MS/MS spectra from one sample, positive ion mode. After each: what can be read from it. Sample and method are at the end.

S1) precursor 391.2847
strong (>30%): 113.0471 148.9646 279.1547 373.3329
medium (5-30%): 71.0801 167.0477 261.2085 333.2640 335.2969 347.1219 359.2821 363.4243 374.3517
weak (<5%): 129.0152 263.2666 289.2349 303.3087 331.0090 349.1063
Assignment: Ion formula probably C24H39O4+. Some main peaks are unassigned, so the spectrum may be mixed. Retention 9.5 min.

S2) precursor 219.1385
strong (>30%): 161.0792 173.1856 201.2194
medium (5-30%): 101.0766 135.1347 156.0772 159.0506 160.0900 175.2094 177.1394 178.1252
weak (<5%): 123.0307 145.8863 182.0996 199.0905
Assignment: The ion is C14H19O2+. A better scan would help confirm this. Some main peaks are unassigned, so the spectrum may be mixed. Retention 9.6 min.

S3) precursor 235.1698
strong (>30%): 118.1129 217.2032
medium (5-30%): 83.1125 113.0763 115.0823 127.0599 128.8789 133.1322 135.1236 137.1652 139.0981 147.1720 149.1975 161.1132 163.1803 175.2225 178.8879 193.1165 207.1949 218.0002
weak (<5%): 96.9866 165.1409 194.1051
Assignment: Ion formula probably C15H23O2+. A better scan would help confirm this. Some main peaks are unassigned, so the spectrum may be mixed. Retention 9.6 min.

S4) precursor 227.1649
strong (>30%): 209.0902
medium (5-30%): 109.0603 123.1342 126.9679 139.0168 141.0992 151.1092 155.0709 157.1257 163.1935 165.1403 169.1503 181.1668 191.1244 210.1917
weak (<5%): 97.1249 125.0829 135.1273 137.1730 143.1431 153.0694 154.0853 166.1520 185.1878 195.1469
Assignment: The ion is C13H23O3+. A better scan would help confirm this. Some main peaks are unassigned, so the spectrum may be mixed. Retention 9.6 min.

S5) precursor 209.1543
strong (>30%): 209.1539 [C13H21O2+ precursor]
medium (5-30%): 115.0544 131.0494 191.1434 [C13H19O+]
weak (<5%): 95.0855 [C7H11+] 97.0652 [C6H9O+] 103.0538 [C8H7+] 105.0338 [C7H5O+] 107.0857 [C8H11+] 109.1011 [C8H13+] 111.0809 [C7H11O+] 121.1013 [C9H13+] 123.1170 [C9H15+] 125.0960 [C8H13O+] 135.0813 [C9H11O+] 135.1172 [C10H15+] 137.1326 [C10H17+] 139.0756 [C8H11O2+] 149.0962 [C10H13O+] 149.1326 [C11H17+] 151.1127 [C10H15O+] 151.1482 [C11H19+] 153.0911 [C9H13O2+] 153.1276 [C10H17O+] 163.1484 [C12H19+] 165.1639 [C12H21+] 167.1071 [C10H15O2+] 167.1424 [C11H19O+] 173.1317 [C13H17+] 181.1011 181.1594 [C12H21O+] 191.0867 191.1054 191.1799 193.0174 207.0328
Assignment: C13H21O2+; most likely C13H20O2 as [M+H]+. No structure assigned. Confidence 0.75. Retention 9.7 min.

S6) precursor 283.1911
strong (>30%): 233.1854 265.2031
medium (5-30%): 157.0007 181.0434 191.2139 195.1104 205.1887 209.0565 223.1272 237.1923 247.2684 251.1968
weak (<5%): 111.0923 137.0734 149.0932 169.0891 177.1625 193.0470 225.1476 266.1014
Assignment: Ion formula probably C16H27O4+. A better scan would help confirm this. Some main peaks are unassigned, so the spectrum may be mixed. Retention 9.7 min.

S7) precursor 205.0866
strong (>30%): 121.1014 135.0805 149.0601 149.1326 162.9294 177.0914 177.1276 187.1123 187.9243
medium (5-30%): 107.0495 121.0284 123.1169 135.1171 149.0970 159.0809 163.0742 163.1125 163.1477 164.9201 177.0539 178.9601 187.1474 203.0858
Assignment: Ion formula probably C12H13O3+. Retention 9.7 min.

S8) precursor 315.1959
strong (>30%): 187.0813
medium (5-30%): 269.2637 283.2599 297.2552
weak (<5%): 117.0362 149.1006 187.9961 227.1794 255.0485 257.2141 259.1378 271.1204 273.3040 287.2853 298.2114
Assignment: The ion is C20H27O3+. A better scan would help confirm this. Some main peaks are unassigned, so the spectrum may be mixed. Retention 9.8 min.

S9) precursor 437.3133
strong (>30%): 308.1974 [C16H26N3O3+] 374.2443 [C21H32N3O3+] 392.2549 [C21H34N3O4+]
medium (5-30%): 210.1856 [C13H24NO+]
weak (<5%): 227.2123 [C13H27N2O+]
Assignment: Ion formula probably C23H41N4O4+. Confidence 0.54. Retention 9.9 min.

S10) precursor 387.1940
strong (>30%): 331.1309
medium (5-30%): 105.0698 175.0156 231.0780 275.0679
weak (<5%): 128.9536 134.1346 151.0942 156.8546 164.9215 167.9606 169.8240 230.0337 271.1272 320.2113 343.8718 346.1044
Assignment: Neutral losses: C4H8 to 331.1309. Low-mass fragments fit 105.0698 C8H9+. No confident formula. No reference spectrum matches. Retention 10.0 min.

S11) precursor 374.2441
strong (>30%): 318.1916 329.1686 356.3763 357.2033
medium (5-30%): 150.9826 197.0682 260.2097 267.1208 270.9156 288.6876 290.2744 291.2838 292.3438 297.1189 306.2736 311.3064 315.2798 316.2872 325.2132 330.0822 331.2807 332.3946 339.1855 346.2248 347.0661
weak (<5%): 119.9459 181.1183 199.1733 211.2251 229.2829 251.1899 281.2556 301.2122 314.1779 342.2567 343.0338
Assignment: Ion formula probably C21H32N3O3+. This ion alone may not settle the call. Retention 10.0 min.

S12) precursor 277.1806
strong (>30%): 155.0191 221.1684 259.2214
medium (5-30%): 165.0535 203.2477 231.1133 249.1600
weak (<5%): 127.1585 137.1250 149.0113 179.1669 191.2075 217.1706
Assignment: The ion is C17H25O3+. A better scan would help confirm this. Some main peaks are unassigned, so the spectrum may be mixed. Retention 10.0 min.

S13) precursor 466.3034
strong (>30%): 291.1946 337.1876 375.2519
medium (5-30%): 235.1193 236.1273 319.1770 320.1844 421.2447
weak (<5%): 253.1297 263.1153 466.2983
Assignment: No confident formula. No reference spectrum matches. Retention 10.1 min.

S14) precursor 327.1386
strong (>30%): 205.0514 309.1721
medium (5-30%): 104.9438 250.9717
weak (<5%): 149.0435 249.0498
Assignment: The ion is C23H19O2+. A better scan would help confirm this. Some main peaks are unassigned, so the spectrum may be mixed. Retention 10.1 min.

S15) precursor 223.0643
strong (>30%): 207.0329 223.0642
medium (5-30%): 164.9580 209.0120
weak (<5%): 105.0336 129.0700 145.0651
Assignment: Reads as siloxane background ion. Confidence 0.95. Retention 10.2 min.

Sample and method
Sample origin: Homo sapiens
Acquired on: LTQ Orbitrap Velos
Preparation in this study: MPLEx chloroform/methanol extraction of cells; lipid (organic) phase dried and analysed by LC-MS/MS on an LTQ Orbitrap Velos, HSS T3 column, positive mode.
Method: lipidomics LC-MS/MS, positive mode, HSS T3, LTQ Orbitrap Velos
Treatment: icMERS-CoV infection
Material: primary lung fibroblasts
Time: 12 h
Project: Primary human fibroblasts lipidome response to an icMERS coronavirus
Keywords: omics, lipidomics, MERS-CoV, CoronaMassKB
